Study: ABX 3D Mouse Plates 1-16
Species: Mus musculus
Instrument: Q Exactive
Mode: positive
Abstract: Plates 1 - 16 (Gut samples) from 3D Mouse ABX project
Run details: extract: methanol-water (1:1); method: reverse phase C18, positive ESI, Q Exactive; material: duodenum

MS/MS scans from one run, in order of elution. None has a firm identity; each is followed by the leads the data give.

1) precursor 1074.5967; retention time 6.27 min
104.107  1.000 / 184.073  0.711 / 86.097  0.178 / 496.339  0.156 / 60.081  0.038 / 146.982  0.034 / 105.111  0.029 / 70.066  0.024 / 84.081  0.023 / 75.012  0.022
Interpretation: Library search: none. Formula: undetermined. Fragments with one fitting formula: 104.107 C5H14NO+, 86.097 C5H12N+.

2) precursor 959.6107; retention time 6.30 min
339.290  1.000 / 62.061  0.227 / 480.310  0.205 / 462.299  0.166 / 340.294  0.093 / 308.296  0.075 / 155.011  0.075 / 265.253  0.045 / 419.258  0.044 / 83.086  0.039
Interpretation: Best ion formula, uncertain: C46H93N2O14P2+. Confidence 0.78.
Fragment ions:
- 462.299 C23H45NO6P+
- 339.290 C21H39O3+
- 308.296 C20H38NO+
- 265.253 C18H33O+
- 155.011 C3H8O5P+
- 62.061 C2H8NO+

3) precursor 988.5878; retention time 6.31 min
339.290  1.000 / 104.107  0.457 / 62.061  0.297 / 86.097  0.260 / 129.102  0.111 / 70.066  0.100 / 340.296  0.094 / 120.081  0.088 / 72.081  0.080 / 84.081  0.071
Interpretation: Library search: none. Formula: undetermined. Fragments with one fitting formula: 120.081 C8H10N+, 104.107 C5H14NO+, 86.097 C5H12N+, 84.081 C5H10N+, 72.081 C4H10N+, 70.066 C4H8N+, 62.061 C2H8NO+.

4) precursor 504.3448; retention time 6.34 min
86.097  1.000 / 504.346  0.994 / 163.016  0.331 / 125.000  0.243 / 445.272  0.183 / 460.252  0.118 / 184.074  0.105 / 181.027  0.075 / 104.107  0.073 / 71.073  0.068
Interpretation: Best ion formula, uncertain: C26H51NO6P+. Class: Glycerophospholipids. Confidence 0.84.
Fragment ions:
- 504.346 C26H51NO6P+ precursor
- 445.272 C23H42O6P+ (loss of C3H9N)
- 184.074 C5H15NO4P+
- 181.027 C5H10O5P+
- 163.016 C5H8O4P+
- 125.000 C2H6O4P+
- 104.107 C5H14NO+
- 86.097 C5H12N+

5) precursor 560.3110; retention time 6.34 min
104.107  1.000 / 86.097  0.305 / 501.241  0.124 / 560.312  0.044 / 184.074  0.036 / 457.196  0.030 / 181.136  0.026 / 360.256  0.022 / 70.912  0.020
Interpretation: Likely the lipid LPC 18:1 (C26H52NO7P, [M+K]+). Confidence 0.89.
Fragment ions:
- 560.312 C26H52KNO7P+ precursor
- 501.241 C23H43KO7P+ (loss of C3H9N)
- 104.107 C5H14NO+
- 86.097 C5H12N+

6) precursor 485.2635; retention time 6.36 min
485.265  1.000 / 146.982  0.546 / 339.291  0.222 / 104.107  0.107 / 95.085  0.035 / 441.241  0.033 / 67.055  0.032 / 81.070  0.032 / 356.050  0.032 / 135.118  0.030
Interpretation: Best ion formula, uncertain: C23H43NaO7P+. Another ion of the same compound would help confirm this. Confidence 0.75.
Fragment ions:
- 485.265 C23H43NaO7P+ precursor
- 339.291 C21H39O3+
- 146.982 C2H5NaO4P+
- 135.118 C10H15+
- 95.085 C7H11+
- 81.070 C6H9+
- 67.055 C5H7+

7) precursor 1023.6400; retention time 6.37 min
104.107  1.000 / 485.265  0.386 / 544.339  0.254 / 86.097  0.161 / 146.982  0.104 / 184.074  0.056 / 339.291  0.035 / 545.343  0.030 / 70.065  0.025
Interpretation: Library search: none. Formula: undetermined. Fragments with one fitting formula: 104.107 C5H14NO+, 86.097 C5H12N+.

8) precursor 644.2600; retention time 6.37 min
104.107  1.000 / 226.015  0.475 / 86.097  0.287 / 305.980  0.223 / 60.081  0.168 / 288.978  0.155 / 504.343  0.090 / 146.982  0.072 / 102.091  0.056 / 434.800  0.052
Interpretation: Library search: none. Formula: undetermined. Fragments with one fitting formula: 104.107 C5H14NO+, 102.091 C5H12NO+, 86.097 C5H12N+, 60.081 C3H10N+.
